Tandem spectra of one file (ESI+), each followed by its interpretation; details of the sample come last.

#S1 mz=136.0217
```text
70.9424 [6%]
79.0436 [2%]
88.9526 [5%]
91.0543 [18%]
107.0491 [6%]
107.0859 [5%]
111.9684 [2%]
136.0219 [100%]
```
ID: No formula scored well. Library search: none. It comes off at 5.4 min.

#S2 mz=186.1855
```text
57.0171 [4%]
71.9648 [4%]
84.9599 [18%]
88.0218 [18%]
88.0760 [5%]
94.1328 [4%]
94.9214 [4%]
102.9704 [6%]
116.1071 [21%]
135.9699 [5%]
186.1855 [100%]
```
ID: C11H24NO+; most likely C11H23NO as [M+H]+. No structure assigned. It comes off at 5.6 min.

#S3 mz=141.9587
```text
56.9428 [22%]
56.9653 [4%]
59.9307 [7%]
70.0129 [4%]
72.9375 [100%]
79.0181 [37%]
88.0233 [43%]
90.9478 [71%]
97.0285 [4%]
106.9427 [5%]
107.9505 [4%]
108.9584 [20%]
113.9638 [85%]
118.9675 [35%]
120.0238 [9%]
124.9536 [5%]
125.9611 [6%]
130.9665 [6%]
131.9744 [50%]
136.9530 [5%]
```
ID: Reads as inorganic or metal-containing ion. Estimated probability 0.80. It comes off at 5.3 min.

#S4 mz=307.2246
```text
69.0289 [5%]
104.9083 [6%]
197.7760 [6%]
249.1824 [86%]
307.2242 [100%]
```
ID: Ion formula probably C17H32NaO3+. Estimated probability 0.63. It comes off at 5.5 min.
Peak formulas, by exact mass: 249.1824: C14H26NaO2+ loss of C3H6O | 307.2242: precursor

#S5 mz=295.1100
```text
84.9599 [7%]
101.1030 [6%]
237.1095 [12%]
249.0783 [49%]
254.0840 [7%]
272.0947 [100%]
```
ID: Likely iron adduct ion: FeC13H23N2O2+. Estimated probability 0.70. It comes off at 5.4 min.

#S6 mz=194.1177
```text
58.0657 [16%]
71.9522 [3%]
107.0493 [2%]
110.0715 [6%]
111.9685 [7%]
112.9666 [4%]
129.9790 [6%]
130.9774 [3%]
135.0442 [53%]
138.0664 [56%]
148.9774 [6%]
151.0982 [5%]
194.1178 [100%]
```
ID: C11H16NO2+; most likely C11H15NO2 as [M+H]+. No structure assigned. It comes off at 5.5 min.

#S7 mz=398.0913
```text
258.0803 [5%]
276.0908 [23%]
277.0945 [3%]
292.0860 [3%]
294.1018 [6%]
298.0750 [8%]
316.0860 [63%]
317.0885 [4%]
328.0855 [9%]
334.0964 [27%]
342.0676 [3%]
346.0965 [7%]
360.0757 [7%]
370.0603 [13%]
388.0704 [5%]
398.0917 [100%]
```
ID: Neutral losses: C2H4 to 370.0603. Ranked ion formulas (unconfirmed): C17H20NO8S+ (90% of fragment height). Assuming C17H20NO8S+: peaks explained: 370.0603 C15H16NO8S+, 360.0757 C14H18NO8S+, 328.0855 C14H18NO6S+, 316.0860 C13H18NO6S+, 298.0750 C13H16NO5S+, 258.0803 C11H16NO4S+. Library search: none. It comes off at 5.4 min.

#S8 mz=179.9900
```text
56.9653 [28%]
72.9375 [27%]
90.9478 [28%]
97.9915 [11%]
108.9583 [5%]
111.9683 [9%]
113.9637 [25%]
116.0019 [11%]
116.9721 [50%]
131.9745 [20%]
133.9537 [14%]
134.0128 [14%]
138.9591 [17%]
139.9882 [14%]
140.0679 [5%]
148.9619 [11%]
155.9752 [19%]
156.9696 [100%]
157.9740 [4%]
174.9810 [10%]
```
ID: Reads as inorganic or metal-containing ion. Estimated probability 0.80. It comes off at 5.4 min.

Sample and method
Acquired on: Q Exactive
Run details: material: bile acid standard mix; method: C18 reverse phase, positive ESI, Q Exactive; run type: standard
Title: ONR Primary Bile acids
Repository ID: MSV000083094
